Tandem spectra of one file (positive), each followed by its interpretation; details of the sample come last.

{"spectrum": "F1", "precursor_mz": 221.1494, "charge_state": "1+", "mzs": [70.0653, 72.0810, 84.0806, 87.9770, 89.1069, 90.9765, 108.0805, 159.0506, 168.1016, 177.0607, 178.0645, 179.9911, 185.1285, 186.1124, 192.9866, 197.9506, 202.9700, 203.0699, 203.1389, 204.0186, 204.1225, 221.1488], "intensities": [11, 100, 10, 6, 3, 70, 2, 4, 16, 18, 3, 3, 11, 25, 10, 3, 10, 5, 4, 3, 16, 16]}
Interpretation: C9H21N2O4+; most likely C9H20N2O4 as [M+H]+. No structure assigned. Observed at 14 s.
Chance of each structure for C9H20N2O4 [M+H]+: NCCCCNCC(=O)C(O)C(O)CO (in silico) (0.17); none of these (0.83)

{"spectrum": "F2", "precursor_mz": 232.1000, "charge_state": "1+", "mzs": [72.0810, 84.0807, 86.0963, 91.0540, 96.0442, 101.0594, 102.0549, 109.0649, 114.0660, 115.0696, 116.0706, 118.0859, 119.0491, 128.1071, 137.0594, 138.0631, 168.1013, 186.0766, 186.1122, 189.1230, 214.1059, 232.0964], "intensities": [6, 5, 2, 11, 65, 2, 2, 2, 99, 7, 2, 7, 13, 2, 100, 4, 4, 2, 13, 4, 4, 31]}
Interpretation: Ion formula probably C10H18NO3S+. This ion alone may not settle the call. Observed at 27 s.

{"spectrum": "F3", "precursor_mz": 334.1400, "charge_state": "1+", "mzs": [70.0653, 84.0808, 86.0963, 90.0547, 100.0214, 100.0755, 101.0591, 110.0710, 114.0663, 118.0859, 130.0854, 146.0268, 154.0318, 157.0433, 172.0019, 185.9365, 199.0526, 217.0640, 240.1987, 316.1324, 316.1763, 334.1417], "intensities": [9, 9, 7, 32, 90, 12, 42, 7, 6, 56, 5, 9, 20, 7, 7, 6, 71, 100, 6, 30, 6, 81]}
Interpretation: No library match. No confident formula. Low-mass fragments fit 118.0859 C5H12NO2+, 114.0663 C4H8N3O+, 110.0710 C5H8N3+, 100.0755 C5H10NO+, 90.0547 C3H8NO2+, 86.0963 C5H12N+, 84.0808 C5H10N+, 70.0653 C4H8N+. Observed at 29 s.

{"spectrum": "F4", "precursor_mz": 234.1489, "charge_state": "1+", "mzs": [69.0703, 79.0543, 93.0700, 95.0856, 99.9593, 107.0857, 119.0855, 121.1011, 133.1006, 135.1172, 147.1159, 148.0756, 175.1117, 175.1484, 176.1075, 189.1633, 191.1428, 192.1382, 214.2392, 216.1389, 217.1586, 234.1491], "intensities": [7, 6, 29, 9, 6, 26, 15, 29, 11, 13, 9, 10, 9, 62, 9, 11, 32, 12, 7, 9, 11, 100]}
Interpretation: Ion formula probably C14H20NO2+. Observed at 154 s.

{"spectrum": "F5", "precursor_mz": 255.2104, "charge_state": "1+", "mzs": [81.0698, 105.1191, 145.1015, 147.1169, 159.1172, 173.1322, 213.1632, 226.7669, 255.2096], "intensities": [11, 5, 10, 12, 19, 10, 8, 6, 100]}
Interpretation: Ion formula C19H27+; adduct and structure open. Observed at 267 s.
Chance of each structure for C19H30O2 [M+H-2H2O]+: 4-Androstenediol, CC12CCC(O)C=C1CCC1C2CCC2(C)C(O)CCC12 (0.30); CC12C=CCC1C1C(O)CC3CC(O)CCC3(C)C1CC2 (0.11); none of these (0.59)

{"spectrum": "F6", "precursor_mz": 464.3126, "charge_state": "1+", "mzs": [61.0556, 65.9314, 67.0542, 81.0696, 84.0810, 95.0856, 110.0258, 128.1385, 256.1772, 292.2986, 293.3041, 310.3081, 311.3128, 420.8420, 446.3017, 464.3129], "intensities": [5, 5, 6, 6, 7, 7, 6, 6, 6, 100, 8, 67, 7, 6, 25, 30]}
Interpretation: Likely the lipid LPE O-18:2 (C23H46NO6P, [M+H]+). A better scan would help confirm this. Observed at 393 s.

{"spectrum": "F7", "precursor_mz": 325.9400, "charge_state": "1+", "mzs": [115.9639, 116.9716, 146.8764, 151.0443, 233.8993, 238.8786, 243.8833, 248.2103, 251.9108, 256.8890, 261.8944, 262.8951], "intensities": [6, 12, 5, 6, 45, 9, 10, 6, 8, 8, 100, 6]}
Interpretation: Reads as inorganic or metal-containing ion. Observed at 585 s.

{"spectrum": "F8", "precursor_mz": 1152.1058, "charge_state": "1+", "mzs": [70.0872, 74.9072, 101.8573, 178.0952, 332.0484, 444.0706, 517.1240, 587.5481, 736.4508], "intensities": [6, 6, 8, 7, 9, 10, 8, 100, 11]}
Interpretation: Ion formula C72H144N4NaO4+; adduct and structure open. This ion alone may not settle the call. Much of the strong signal is not assigned to this ion. Observed at 604 s.

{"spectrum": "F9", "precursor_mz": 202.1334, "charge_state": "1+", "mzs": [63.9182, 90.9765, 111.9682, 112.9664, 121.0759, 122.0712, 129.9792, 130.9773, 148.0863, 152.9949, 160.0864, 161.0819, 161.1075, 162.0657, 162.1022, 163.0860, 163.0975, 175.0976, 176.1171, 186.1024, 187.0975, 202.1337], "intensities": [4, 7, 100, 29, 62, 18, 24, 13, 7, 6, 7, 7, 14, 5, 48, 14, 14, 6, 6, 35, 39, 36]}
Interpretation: Ion formula probably C12H16N3+. Observed at 707 s.

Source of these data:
Organism or sample type: Rattus norvegicus
Mass spectrometer: Q Exactive
Method: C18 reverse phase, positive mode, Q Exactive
Material: cecum
Extract: 50% MeOH
Setting: site MI
Title: CMI - SEED - Cecum Metabolomics
Repository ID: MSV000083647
